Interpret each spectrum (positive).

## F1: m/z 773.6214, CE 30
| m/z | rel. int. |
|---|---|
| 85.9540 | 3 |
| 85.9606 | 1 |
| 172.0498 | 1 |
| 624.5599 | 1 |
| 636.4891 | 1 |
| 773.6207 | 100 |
Best ion formula, uncertain: C53H82NaO2+. This ion alone may not settle the call. tR 523 s.

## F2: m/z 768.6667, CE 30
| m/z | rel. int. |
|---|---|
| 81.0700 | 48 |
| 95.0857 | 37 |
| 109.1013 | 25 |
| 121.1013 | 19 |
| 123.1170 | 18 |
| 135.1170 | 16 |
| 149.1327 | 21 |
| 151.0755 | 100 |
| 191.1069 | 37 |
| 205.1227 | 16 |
C53H86NO2+; most likely C53H82O2 as [M+NH4]+. No structure assigned. Likely class: Prenol lipids. Confidence 0.75. tR 523 s.
Assigned peaks: 205.1227 C13H17O2+; 191.1069 C12H15O2+; 151.0755 C9H11O2+; 149.1327 C11H17+; 135.1170 C10H15+; 123.1170 C9H15+; 121.1013 C9H13+; 109.1013 C8H13+; 95.0857 C7H11+; 81.0700 C6H9+
Structure candidates for C53H82O2 [M+NH4]+, most likely first: plastochromanol 8, CC(C)=CCCC(C)=CCCC(C)=CCCC(C)=CCCC(C)=CCCC(C)=CCCC(C)=CCCC(C)=CCCC1(C)CCc2cc(O)c(C)c(C)c2O1 25%; plastoquinol-9, CC(C)=CCCC(C)=CCCC(C)=CCCC(C)=CCCC(C)=CCCC(C)=CCCC(C)=CCCC(C)=CCCC(C)=CCc1cc(O)c(C)c(C)c1O 22%; none of these 53%

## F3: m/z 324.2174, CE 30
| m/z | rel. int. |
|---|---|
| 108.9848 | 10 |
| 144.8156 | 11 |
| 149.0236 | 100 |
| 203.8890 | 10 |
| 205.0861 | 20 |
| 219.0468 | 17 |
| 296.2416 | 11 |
Best ion formula, uncertain: C18H30NO4+. Likely class: Benzene and substituted derivatives. Confidence 0.77. tR 519 s.
Assigned peaks: 149.0236 C8H5O3+

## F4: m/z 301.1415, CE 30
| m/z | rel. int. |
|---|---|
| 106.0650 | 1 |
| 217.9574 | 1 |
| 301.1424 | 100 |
Best ion formula, uncertain: C16H22NaO4+. A better scan would help confirm this. tR 517 s.

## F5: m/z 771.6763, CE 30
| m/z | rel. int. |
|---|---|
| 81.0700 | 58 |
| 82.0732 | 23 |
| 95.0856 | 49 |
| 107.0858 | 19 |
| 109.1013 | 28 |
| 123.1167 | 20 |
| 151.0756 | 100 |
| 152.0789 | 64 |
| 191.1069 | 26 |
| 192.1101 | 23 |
Small ions: 151.0756 C9H11O2+, 123.1167 C9H15+, 109.1013 C8H13+, 107.0858 C8H11+, 95.0856 C7H11+, 81.0700 C6H9+. tR 522 s.

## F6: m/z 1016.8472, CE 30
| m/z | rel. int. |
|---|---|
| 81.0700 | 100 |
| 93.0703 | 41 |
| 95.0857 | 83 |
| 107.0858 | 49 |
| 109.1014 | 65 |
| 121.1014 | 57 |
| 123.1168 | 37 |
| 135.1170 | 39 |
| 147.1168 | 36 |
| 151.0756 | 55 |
Small ions: 151.0756 C9H11O2+, 147.1168 C11H15+, 135.1170 C10H15+, 123.1168 C9H15+, 121.1014 C9H13+, 109.1014 C8H13+, 107.0858 C8H11+, 95.0857 C7H11+, 93.0703 C7H9+, 81.0700 C6H9+. tR 521 s.

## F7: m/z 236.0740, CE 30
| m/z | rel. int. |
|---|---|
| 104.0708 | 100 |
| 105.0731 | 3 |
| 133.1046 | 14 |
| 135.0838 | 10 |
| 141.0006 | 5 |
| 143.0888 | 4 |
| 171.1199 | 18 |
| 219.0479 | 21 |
Best ion formula, uncertain: C12H14NO2S+. This ion alone may not settle the call. Confidence 0.89. The spectrum may be mixed. tR 517 s.
Assigned peaks: 219.0479 C12H11O2S+; 141.0006 C6H5O2S+

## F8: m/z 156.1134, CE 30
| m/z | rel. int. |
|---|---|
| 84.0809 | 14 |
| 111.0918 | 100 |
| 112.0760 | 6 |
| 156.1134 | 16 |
C7H14N3O+; most likely C7H13N3O as [M+H]+. No structure assigned. Likely class: Carboxylic acids and derivatives. Confidence 0.71. tR 517 s.
Assigned peaks: 156.1134 C7H14N3O+ precursor; 112.0760 C6H10NO+; 111.0918 C6H11N2+; 84.0809 C5H10N+

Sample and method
Organism or sample type: Arabidopsis thaliana
Mass spectrometer: Thermo Q Exactive HF hybrid Orbitrap
Material: plant tissue
Method: lipidomics, CSH C18, positive mode
Title: Arabidopsis Nit1 knockout metabolomics
